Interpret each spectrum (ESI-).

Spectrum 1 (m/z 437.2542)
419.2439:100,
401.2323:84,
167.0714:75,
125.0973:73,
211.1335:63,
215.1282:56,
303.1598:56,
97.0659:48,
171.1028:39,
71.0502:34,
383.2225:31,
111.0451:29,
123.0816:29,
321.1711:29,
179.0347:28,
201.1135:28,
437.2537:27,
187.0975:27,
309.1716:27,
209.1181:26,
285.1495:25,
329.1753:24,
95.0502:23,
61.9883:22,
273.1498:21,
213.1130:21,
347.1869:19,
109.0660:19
Neutral losses: H2O to 419.2439. Ion formula C24H37O7-; adduct and structure open. Energy setting: 27.5.

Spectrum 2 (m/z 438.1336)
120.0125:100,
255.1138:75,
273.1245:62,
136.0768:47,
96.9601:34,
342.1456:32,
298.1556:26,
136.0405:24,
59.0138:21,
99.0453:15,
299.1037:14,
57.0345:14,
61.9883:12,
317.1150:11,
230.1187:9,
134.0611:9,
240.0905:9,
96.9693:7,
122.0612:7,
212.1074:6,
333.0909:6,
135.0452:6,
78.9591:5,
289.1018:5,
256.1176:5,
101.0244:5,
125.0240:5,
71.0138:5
Small ions: 136.0768 C8H10NO-, 136.0405 C7H6NO2-, 99.0453 C5H7O2-, 59.0138 C2H3O2-, 57.0345 C3H5O-. Formula: undetermined. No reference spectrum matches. Energy setting: 27.5.

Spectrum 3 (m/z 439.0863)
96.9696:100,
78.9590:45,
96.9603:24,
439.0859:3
Ion formula probably C12H24O15P-. The call may need more than this one scan. Energy setting: 27.5.

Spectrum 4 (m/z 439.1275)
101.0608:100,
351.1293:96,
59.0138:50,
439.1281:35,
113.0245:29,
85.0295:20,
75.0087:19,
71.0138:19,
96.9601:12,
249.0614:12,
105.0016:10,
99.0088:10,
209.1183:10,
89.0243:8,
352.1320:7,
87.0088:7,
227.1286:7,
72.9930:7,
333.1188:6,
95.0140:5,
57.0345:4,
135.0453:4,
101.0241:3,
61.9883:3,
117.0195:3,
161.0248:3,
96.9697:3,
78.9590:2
Small ions: 113.0245 C5H5O3-, 101.0608 C5H9O2-, 85.0295 C4H5O2-, 75.0087 C2H3O3-, 59.0138 C2H3O2-. Commonly read as 113.0245 (hexuronic acid or hexose fragment), though other structures fit. Formula: undetermined. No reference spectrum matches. Energy setting: 27.5.

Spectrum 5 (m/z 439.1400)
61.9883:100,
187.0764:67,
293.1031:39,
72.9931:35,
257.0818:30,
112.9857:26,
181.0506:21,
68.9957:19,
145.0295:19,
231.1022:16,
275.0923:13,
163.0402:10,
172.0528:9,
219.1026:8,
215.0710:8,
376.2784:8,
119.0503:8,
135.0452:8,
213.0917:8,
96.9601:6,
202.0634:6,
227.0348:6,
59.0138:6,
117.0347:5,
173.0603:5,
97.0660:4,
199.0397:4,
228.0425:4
Ion formula probably C24H23O8-. Energy setting: 27.5.

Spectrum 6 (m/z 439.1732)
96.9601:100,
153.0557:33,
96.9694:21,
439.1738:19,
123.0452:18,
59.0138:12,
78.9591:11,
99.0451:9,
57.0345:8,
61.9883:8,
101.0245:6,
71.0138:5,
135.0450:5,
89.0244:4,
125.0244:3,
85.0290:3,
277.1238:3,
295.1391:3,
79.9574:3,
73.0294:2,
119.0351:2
Small ions: 123.0452 C7H7O2-, 101.0245 C4H5O3-, 99.0451 C5H7O2-, 59.0138 C2H3O2-, 57.0345 C3H5O-. Formula: undetermined. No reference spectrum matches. Energy setting: 27.5.

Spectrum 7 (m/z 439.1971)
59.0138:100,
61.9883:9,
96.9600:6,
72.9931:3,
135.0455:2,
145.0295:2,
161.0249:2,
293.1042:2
Ion formula probably C22H31O9-. Energy setting: 27.5.

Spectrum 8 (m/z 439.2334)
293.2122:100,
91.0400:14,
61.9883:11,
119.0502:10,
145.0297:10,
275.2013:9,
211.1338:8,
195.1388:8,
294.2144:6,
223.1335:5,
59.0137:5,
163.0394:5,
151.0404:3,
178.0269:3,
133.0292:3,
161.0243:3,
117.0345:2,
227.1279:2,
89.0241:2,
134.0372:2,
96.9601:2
Ion formula probably C23H35O8-. Energy setting: 27.5.

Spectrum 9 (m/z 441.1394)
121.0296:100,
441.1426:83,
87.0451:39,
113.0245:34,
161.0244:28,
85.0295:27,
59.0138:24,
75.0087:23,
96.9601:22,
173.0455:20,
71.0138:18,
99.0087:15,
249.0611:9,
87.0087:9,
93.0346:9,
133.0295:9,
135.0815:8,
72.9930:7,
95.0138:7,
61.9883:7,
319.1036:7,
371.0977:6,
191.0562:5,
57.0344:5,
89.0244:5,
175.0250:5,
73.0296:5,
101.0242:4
Ion formula probably C20H25O11-. Energy setting: 27.5.

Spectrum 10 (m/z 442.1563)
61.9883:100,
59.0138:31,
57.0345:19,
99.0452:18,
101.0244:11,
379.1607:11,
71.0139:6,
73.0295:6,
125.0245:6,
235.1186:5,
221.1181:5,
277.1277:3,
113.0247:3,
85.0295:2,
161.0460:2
Small ions: 101.0244 C4H5O3-, 99.0452 C5H7O2-, 71.0139 C3H3O2-, 59.0138 C2H3O2-, 57.0345 C3H5O-. Formula: undetermined. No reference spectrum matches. Energy setting: 27.5.

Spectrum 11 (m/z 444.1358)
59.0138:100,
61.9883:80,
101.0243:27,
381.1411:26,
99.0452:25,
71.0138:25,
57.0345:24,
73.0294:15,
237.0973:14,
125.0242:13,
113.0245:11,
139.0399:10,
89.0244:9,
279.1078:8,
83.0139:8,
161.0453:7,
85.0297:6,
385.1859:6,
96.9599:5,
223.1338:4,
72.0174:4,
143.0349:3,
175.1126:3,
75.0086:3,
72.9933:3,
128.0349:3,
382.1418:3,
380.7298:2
Small ions: 101.0243 C4H5O3-, 99.0452 C5H7O2-, 71.0138 C3H3O2-, 59.0138 C2H3O2-, 57.0345 C3H5O-. Formula: undetermined. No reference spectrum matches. Energy setting: 27.5.

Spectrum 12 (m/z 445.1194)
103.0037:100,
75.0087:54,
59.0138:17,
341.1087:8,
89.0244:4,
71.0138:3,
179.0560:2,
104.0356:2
Small ions: 103.0037 C3H3O4-, 75.0087 C2H3O3-, 59.0138 C2H3O2-. Formula candidates: C28H17N2O4- 0.72. The first would be C28H18N2O4 as [M-H]-. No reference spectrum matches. Energy setting: 27.5.

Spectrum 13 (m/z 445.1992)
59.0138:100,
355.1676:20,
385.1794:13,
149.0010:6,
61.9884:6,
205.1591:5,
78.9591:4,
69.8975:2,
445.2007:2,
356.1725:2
Neutral losses: C2H4O2 to 385.1794. Small ions: 59.0138 C2H3O2-. Formula: undetermined. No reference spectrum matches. Energy setting: 27.5.

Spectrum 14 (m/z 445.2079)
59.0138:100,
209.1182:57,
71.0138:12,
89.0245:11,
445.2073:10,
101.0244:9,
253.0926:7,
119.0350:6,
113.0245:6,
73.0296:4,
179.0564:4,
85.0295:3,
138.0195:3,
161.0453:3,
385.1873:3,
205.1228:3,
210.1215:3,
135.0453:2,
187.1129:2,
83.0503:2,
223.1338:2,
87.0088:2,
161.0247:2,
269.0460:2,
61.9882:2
Likely formula C21H34O10 ([M-H]-, ion C21H33O10-). Energy setting: 27.5.

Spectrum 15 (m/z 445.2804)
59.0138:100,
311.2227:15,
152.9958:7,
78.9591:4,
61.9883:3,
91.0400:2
Ion formula probably C23H41O8-. Energy setting: 27.5.

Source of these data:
Study organism: Canna indica
Instrument: Q Exactive
Project: Reference metabolome of Canna indica, several tissues, redundant spectra removed
